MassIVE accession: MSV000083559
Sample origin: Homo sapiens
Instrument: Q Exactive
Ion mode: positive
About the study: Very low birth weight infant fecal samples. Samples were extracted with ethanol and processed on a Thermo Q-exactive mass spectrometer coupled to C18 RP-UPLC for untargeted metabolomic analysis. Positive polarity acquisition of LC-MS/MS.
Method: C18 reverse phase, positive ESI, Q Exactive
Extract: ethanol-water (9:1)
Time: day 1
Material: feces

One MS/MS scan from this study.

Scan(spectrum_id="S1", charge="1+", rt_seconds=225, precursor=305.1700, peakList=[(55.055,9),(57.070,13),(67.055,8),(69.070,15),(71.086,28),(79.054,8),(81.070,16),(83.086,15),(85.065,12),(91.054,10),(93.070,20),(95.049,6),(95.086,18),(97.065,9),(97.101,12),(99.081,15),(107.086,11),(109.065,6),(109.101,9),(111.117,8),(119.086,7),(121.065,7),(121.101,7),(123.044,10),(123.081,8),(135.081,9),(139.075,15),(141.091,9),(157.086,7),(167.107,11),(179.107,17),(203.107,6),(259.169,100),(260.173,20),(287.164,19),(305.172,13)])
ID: By mass alone: 123.081 C8H11O+, 119.086 C9H11+, 111.117 C8H15+, 109.101 C8H13+, 107.086 C8H11+, 99.081 C6H11O+, 97.101 C7H13+, 95.086 C7H11+, 93.070 C7H9+, 91.054 C7H7+, 85.065 C5H9O+, 83.086 C6H11+, 81.070 C6H9+, 79.054 C6H7+, 71.086 C5H11+, 69.070 C5H9+, 67.055 C5H7+, 57.070 C4H9+, 55.055 C4H7+. Formula: undetermined. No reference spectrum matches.
